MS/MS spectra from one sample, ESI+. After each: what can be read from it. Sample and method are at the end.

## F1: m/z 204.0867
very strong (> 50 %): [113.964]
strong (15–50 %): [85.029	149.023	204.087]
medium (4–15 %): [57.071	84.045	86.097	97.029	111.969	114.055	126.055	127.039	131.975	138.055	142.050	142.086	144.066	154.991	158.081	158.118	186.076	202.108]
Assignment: The ion is C8H14NO5+. Much of the strong signal is not assigned to this ion. RT = 419 s

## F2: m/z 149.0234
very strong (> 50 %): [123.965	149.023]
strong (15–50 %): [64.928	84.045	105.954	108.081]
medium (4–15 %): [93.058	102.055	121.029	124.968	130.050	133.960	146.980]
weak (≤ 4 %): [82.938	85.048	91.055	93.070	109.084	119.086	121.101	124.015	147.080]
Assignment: The ion is C8H5O3+. Possibly formed in the source. Much of the strong signal is not assigned to this ion. RT = 420 s

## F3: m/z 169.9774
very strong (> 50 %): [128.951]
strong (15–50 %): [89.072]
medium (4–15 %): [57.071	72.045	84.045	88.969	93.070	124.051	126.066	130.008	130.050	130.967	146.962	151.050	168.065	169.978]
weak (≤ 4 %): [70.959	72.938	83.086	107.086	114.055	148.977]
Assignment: Probably not a sample metabolite as such: iron adduct ion, FeC4H6N2O2+. RT = 423 s

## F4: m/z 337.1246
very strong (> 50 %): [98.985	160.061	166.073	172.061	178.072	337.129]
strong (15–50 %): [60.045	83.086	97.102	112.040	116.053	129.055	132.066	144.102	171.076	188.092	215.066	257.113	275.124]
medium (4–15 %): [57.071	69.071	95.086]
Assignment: Fragments with one fitting formula: 166.073 C6H8N5O+, 160.061 C6H10NO4+, 144.102 C7H14NO2+, 132.066 C5H10NO3+, 129.055 C6H9O3+, 112.040 C5H6NO2+, 97.102 C7H13+, 95.086 C7H11+, 83.086 C6H11+, 69.071 C5H9+. Formula: undetermined. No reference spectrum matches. RT = 423 s

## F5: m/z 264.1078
very strong (> 50 %): [74.061 [C3H8NO+]	162.076 [C6H12NO4+]	218.103 [C9H16NO5+ (loss of CH2O2)]]
strong (15–50 %): [99.045 [C5H7O2+]	144.066 [C6H10NO3+]	204.087 [C8H14NO5+ (loss of C2H4O2)]	225.043	245.113	246.097 [C10H16NO6+ (loss of H2O)]	264.107 [C10H18NO7+ (precursor)]]
medium (4–15 %): [56.050 [C3H6N+]	72.082 [C4H10N+]	100.076 [C5H10NO+]	102.056 [C4H8NO2+]	114.056 [C5H8NO2+]	118.050 [C4H8NO3+]	130.050 [C5H8NO3+]	148.060 [C5H10NO4+]	200.093 [C9H14NO4+ (loss of CH2O2 + H2O)]	220.082 [C8H14NO6+ (loss of C2H4O)]	228.087 [C10H14NO5+ (loss of 2 H2O)]	262.127]
Assignment: C10H18NO7+; most likely C10H17NO7 as [M+H]+. No structure assigned. RT = 424 s.
Possible structures for C10H17NO7 [M+H]+ (probability): CC(O)C(NC(CCCC(=O)O)C(=O)O)C(=O)O: 0.16; something else: 0.84

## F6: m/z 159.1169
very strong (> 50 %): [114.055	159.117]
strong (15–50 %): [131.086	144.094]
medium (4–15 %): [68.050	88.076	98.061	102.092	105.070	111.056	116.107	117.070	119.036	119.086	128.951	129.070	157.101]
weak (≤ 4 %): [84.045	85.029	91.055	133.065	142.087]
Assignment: The ion is C12H15+. A better scan would help confirm this. RT = 428 s

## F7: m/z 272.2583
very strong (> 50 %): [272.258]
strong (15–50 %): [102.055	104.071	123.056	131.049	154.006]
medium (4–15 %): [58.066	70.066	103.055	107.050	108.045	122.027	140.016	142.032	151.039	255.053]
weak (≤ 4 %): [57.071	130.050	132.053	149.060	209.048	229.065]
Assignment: C16H34NO2+; most likely C16H33NO2 as [M+H]+. No structure assigned. RT = 430 s

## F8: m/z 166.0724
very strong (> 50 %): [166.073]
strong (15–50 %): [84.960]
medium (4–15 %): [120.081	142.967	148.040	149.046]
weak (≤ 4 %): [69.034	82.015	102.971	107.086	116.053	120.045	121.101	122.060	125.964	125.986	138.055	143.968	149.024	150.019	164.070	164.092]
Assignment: Ion formula probably C6H8N5O+. This spectrum alone may not be enough to confirm it. RT = 430 s

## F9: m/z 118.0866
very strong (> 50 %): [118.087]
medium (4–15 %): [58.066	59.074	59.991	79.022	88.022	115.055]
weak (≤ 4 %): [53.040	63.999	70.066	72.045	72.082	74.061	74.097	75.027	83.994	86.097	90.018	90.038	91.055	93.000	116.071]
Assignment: Ion formula probably C5H12NO2+. RT = 432 s

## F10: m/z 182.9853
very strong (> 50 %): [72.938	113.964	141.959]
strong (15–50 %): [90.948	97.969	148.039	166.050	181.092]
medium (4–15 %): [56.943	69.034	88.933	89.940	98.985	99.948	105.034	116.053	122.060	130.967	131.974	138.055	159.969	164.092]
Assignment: Formula: undetermined. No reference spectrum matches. RT = 433 s

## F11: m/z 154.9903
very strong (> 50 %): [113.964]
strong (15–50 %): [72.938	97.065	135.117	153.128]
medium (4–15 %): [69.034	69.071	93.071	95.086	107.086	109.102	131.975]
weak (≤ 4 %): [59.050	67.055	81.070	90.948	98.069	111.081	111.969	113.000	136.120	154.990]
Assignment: Formula: undetermined. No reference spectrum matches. RT = 437 s

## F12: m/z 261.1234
very strong (> 50 %): [261.124 [C14H17N2O3+ (precursor)]]
strong (15–50 %): [116.071 [C5H10NO2+]	175.087 [C10H11N2O+ (loss of C4H6O2)]	215.118 [C13H15N2O+ (loss of CH2O2)]	228.098]
medium (4–15 %): [58.066 [C3H8N+]	60.082 [C3H10N+]	84.081 [C5H10N+]	144.045 [C9H6NO+]	158.060 [C10H8NO+]	160.076 [C10H10NO+]]
weak (≤ 4 %): [70.066 [C4H8N+]	86.097 [C5H12N+]	102.056 [C4H8NO2+]	128.071 [C6H10NO2+]	130.050 [C5H8NO3+]	130.065 [C9H8N+]	158.118	176.090	204.066 [C11H10NO3+ (loss of C3H7N)]	216.122	229.101]
Assignment: Ion formula probably C14H17N2O3+. This spectrum alone may not be enough to confirm it. RT = 438 s

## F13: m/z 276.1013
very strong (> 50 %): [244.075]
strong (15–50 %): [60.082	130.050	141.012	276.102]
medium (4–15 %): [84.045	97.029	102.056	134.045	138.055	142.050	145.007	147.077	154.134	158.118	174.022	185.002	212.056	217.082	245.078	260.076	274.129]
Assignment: Losses from the precursor: CH4O to 244.075. Fragments with one fitting formula: 158.118 C8H16NO2+, 147.077 C5H11N2O3+, 142.050 C6H8NO3+, 138.055 C7H8NO2+, 130.050 C5H8NO3+, 84.045 C4H6NO+. Formula: undetermined. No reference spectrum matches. RT = 438 s

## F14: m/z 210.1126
very strong (> 50 %): [210.113 [C11H16NO3+ (precursor)]]
strong (15–50 %): [96.045 [C5H6NO+]]
medium (4–15 %): [164.071 [C9H10NO2+ (loss of C2H6O)]]
weak (≤ 4 %): [69.071 [C5H9+]	73.029 [C3H5O2+]	73.066 [C4H9O+]	84.081	84.960	87.045 [C4H7O2+]	89.043	95.086	97.048	108.045	120.012	120.081 [C8H10N+ (loss of C3H6O3)]	123.056	126.055	128.951	149.072	166.050 [C8H8NO3+ (loss of C3H8)]	178.073	190.073]
Assignment: C11H16NO3+; most likely C11H15NO3 as [M+H]+. No structure assigned. RT = 438 s

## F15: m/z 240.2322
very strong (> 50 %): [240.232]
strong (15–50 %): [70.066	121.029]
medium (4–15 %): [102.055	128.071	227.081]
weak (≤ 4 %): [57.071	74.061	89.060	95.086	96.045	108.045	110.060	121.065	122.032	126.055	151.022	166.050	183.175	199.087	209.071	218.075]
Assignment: Ion formula probably C15H30NO+. A better scan would help confirm this. RT = 440 s

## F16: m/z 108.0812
very strong (> 50 %): [93.058 [C6H7N+•]	108.081 [C7H10N+ (precursor)]]
strong (15–50 %): [87.005]
medium (4–15 %): [77.999	94.061]
weak (≤ 4 %): [77.002	81.034	86.007	106.066]
Assignment: Likely N-Methylaniline, CNc1ccccc1 or a close isomer (C7H9N, [M+H]+). Likely class: Organonitrogen compounds. RT = 442 s.
Possible structures for C7H9N [M+H]+ (probability): N-Methylaniline, CNc1ccccc1: 0.46; something else: 0.54

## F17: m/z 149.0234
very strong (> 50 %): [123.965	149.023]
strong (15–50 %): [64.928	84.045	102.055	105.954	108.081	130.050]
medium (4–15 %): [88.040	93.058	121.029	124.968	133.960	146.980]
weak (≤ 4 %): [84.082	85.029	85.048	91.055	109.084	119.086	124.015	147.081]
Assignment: The ion is C8H5O3+. Possibly formed in the source. Much of the strong signal is not assigned to this ion. RT = 443 s

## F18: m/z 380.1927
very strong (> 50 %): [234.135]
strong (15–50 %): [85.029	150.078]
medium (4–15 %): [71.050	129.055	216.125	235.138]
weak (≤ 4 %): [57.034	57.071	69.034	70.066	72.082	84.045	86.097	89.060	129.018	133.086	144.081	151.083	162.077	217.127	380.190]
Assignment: Losses from the precursor: C6H10O4 to 234.135. Fragments with one fitting formula: 150.078 C6H8N5+, 129.055 C6H9O3+, 85.029 C4H5O2+. Tentative formulas, best first: C17H26N5O5+ (68% of fragment height). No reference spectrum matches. RT = 445 s

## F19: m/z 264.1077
very strong (> 50 %): [70.030 [C3H4NO+]	104.053	144.045 [C9H6NO+]	144.066 [C6H10NO3+]	150.059	171.077	246.097 [C10H16NO6+ (loss of H2O)]]
strong (15–50 %): [56.050 [C3H6N+]	70.066 [C4H8N+]	74.024 [C2H4NO2+]	97.029 [C5H5O2+]	98.061 [C5H8NO+]	100.076 [C5H10NO+]	102.055 [C4H8NO2+]	116.071 [C5H10NO2+]	133.032	186.076 [C8H12NO4+ (loss of C2H6O3)]	200.092 [C9H14NO4+ (loss of CH2O2 + H2O)]	219.079	228.087 [C10H14NO5+ (loss of 2 H2O)]	262.127	264.106 [C10H18NO7+ (precursor)]]
Assignment: Ion formula probably C10H18NO7+. RT = 447 s

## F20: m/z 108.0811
very strong (> 50 %): [93.058 [C6H7N+•]	108.081 [C7H10N+ (precursor)]]
medium (4–15 %): [77.999	87.005	94.061]
weak (≤ 4 %): [77.002	79.055	81.034	86.007	106.066]
Assignment: Likely N-Methylaniline, CNc1ccccc1 or a close isomer (C7H9N, [M+H]+). RT = 453 s.
Possible structures for C7H9N [M+H]+ (probability): N-Methylaniline, CNc1ccccc1: 0.46; something else: 0.54

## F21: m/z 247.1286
very strong (> 50 %): [72.081 [C4H10N+ valine immonium]	118.086 [C5H12NO2+ (*NC(C(=O)O)C(C)C)]]
strong (15–50 %): [84.045 [C4H6NO+]	130.050 [C5H8NO3+ (*C(=O)CCC(N)C(=O)O)]	184.097 [C9H14NO3+ (loss of CH5NO2)]	230.102 [C10H16NO5+ (loss of NH3)]]
medium (4–15 %): [73.085	86.097 [C5H12N+]	119.090	156.102 [C8H14NO2+ (loss of C2H5NO3)]	201.123 [C9H17N2O3+ (loss of CH2O2)]	247.129 [C10H19N2O5+ (precursor)]]
weak (≤ 4 %): [55.055	70.030	74.024	85.048	102.055	131.053	132.102	185.100	229.120	231.106]
Assignment: Likely gamma-glutamylvaline, CC(C)C(NC(=O)CCC(N)C(=O)O)C(=O)O (C10H18N2O5, [M+H]+). RT = 456 s.
Possible structures for C10H18N2O5 [M+H]+ (probability): gamma-glutamylvaline, CC(C)C(NC(=O)CCC(N)C(=O)O)C(=O)O: 0.70; 2-amino-5-[[(1S)-1-carboxybutyl]amino]-5-oxopentanoic acid, CCCC(NC(=O)CCC(N)C(=O)O)C(=O)O: 0.04; something else: 0.26

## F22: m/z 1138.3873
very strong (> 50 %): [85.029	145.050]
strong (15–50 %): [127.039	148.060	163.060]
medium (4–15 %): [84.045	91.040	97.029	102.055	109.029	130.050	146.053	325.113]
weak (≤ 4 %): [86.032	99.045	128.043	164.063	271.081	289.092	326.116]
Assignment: Fragments with one fitting formula: 130.050 C5H8NO3+, 127.039 C6H7O3+, 97.029 C5H5O2+, 85.029 C4H5O2+, 84.045 C4H6NO+. Formula: undetermined. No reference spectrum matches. RT = 459 s

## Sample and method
Sample origin: Streptomyces nojiriensis
Instrument: Q Exactive HF
Study design: Culture extracts of Streptomyces nojiriensis JCM 3382 were profiled by LC-MS/MS and GNPS molecular networking to detect secondary metabolites such as nojirimycin, tambromycins, setomimycin and linearmycins. The three runs are replicate extracts of one strain with no comparison groups.
This injection: strain: JCM 3382; material: culture extract; genome: CP071139; genotype: wild type
Title: LC-MS/MS analaysis of Streptomyces nojiriensis JCM 3382 for secondary metabolite screening
